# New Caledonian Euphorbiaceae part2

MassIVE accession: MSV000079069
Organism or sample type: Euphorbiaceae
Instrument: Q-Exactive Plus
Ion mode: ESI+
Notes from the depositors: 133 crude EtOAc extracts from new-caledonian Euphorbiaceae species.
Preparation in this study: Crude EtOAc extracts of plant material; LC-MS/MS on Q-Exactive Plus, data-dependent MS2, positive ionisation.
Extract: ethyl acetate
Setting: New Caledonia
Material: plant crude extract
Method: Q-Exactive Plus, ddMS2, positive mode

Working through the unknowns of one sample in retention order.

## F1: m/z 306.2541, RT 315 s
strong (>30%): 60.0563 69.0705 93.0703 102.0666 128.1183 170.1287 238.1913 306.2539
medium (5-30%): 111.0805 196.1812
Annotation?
Small ions: 170.1287 C8H16N3O+, 128.1183 C6H14N3+, 111.0805 C7H11O+, 102.0666 C3H8N3O+, 93.0703 C7H9+, 69.0705 C5H9+.

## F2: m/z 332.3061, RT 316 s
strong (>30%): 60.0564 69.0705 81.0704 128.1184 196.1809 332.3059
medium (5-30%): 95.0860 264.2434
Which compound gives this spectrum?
Small ions: 128.1184 C6H14N3+, 95.0860 C7H11+, 81.0704 C6H9+, 69.0705 C5H9+.

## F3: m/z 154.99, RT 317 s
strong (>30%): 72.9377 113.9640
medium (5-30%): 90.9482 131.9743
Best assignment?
Reads as inorganic or metal-containing ion.

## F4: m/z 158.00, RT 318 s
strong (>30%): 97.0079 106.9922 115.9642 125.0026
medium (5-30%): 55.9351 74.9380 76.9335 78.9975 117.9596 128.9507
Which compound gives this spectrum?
Reads as inorganic or metal-containing ion. This scan alone may not settle the call.

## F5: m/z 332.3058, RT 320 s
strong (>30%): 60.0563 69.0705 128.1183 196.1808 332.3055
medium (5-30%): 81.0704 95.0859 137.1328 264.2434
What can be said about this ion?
Small ions: 137.1328 C10H17+, 128.1183 C6H14N3+, 95.0859 C7H11+, 81.0704 C6H9+, 69.0705 C5H9+.

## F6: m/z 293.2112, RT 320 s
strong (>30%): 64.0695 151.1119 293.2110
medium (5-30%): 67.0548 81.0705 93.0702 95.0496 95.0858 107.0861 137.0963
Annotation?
Small ions: 151.1119 C10H15O+, 137.0963 C9H13O+, 107.0861 C8H11+, 95.0858 C7H11+, 95.0496 C6H7O+, 93.0702 C7H9+, 81.0705 C6H9+, 67.0548 C5H7+.

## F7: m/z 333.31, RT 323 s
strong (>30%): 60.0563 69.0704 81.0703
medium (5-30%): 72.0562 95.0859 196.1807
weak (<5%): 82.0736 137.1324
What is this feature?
Ion C21H38N3+, likely [M+H]+ of C21H37N3; structure open. The selected precursor is its M+1 isotope peak.

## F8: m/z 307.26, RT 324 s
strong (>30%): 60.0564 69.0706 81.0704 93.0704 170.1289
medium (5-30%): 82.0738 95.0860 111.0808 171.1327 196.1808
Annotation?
Small ions: 95.0860 C7H11+, 93.0704 C7H9+, 81.0704 C6H9+, 69.0706 C5H9+.

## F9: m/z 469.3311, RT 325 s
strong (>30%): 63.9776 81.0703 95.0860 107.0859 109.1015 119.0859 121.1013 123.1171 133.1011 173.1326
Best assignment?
Small ions: 173.1326 C13H17+, 119.0859 C9H11+, 109.1015 C8H13+, 107.0859 C8H11+, 95.0860 C7H11+, 81.0703 C6H9+.

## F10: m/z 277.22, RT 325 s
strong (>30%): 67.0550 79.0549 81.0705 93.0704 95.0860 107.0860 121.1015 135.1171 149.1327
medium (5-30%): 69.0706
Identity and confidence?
Small ions: 69.0706 C5H9+, 67.0550 C5H7+.

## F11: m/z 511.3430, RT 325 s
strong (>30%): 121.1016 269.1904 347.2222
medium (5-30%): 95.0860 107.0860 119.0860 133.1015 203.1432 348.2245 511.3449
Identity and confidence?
Small ions: 119.0860 C9H11+, 107.0860 C8H11+, 95.0860 C7H11+.

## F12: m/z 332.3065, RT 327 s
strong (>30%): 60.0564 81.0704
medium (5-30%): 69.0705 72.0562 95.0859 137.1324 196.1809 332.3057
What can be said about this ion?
Small ions: 137.1324 C10H17+, 95.0859 C7H11+, 81.0704 C6H9+, 69.0705 C5H9+.

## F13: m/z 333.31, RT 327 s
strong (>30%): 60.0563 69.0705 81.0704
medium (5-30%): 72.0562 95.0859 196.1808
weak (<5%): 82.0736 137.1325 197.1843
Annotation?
Ion C21H38N3+, likely [M+H]+ of C21H37N3; structure open. The selected precursor is its M+1 isotope peak.

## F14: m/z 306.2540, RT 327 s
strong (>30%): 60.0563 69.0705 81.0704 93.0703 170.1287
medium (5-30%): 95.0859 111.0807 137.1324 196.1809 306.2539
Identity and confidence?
Small ions: 170.1287 C8H16N3O+, 137.1324 C10H17+, 111.0807 C7H11O+, 95.0859 C7H11+, 93.0703 C7H9+, 81.0704 C6H9+, 69.0705 C5H9+.

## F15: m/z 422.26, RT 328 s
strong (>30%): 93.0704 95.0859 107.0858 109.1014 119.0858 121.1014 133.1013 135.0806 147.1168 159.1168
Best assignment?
Tentative composition C24H37O6+. The selected precursor is its M+1 isotope peak.

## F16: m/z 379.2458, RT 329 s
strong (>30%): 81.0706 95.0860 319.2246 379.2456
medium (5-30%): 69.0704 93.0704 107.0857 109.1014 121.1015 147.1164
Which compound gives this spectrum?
Small ions: 109.1014 C8H13+, 107.0857 C8H11+, 95.0860 C7H11+, 93.0704 C7H9+, 81.0706 C6H9+, 69.0704 C5H9+.

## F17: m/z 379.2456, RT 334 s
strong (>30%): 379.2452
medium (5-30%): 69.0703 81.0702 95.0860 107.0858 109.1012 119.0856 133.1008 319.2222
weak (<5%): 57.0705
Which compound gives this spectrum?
Small ions: 119.0856 C9H11+, 109.1012 C8H13+, 107.0858 C8H11+, 95.0860 C7H11+, 81.0702 C6H9+, 69.0703 C5H9+, 57.0705 C4H9+.

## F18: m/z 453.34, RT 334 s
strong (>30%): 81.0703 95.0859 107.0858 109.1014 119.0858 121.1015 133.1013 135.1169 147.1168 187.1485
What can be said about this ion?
Small ions: 119.0858 C9H11+, 109.1014 C8H13+, 107.0858 C8H11+, 95.0859 C7H11+, 81.0703 C6H9+.

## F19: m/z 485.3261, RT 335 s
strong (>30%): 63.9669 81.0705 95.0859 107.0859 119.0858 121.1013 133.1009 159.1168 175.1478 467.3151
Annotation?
Small ions: 119.0858 C9H11+, 107.0859 C8H11+, 95.0859 C7H11+, 81.0705 C6H9+.

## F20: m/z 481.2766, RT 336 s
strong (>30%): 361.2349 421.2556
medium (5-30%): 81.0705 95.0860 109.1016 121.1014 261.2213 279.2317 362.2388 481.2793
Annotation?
Small ions: 109.1016 C8H13+, 95.0860 C7H11+, 81.0705 C6H9+.

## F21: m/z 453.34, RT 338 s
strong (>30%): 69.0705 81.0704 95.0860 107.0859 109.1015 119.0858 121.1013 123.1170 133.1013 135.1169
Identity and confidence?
Small ions: 119.0858 C9H11+, 109.1015 C8H13+, 107.0859 C8H11+, 95.0860 C7H11+, 81.0704 C6H9+, 69.0705 C5H9+.

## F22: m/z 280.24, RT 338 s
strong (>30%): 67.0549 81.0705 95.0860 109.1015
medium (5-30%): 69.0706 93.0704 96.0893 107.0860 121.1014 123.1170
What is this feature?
Small ions: 109.1015 C8H13+, 107.0860 C8H11+, 95.0860 C7H11+, 93.0704 C7H9+, 81.0705 C6H9+, 69.0706 C5H9+, 67.0549 C5H7+.

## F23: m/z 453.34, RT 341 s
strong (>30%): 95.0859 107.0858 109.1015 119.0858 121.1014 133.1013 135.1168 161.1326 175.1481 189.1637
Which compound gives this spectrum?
Small ions: 119.0858 C9H11+, 109.1015 C8H13+, 107.0858 C8H11+, 95.0859 C7H11+.

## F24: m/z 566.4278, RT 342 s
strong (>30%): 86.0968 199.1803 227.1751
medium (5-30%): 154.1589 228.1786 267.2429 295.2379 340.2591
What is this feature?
Small ions: 154.1589 C10H20N+, 86.0968 C5H12N+. Possible markers: 86.0968 (leucine or isoleucine immonium).

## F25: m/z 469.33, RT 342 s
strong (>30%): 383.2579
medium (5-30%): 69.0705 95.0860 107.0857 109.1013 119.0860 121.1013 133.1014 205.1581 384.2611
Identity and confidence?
Small ions: 119.0860 C9H11+, 109.1013 C8H13+, 107.0857 C8H11+, 95.0860 C7H11+, 69.0705 C5H9+.

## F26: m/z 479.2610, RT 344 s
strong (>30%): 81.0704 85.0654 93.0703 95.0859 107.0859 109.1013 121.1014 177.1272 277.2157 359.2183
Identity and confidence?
Small ions: 109.1013 C8H13+, 107.0859 C8H11+, 95.0859 C7H11+, 93.0703 C7H9+, 85.0654 C5H9O+, 81.0704 C6H9+.

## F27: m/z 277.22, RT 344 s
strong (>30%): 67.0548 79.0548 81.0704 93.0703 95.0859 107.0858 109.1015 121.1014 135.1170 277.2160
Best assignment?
Small ions: 67.0548 C5H7+.

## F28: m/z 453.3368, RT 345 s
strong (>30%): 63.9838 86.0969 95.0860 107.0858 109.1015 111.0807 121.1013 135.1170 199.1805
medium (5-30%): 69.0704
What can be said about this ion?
Small ions: 111.0807 C7H11O+, 109.1015 C8H13+, 107.0858 C8H11+, 95.0860 C7H11+, 86.0969 C5H12N+, 69.0704 C5H9+. Possible markers: 86.0969 (leucine or isoleucine immonium).

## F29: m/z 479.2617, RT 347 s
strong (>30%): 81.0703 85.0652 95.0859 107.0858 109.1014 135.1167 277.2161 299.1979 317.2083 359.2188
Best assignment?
Small ions: 109.1014 C8H13+, 107.0858 C8H11+, 95.0859 C7H11+, 85.0652 C5H9O+, 81.0703 C6H9+.

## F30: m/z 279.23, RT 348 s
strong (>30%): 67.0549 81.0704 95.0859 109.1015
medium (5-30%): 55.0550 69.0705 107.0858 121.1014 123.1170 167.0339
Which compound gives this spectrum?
Small ions: 69.0705 C5H9+, 67.0549 C5H7+, 55.0550 C4H7+.
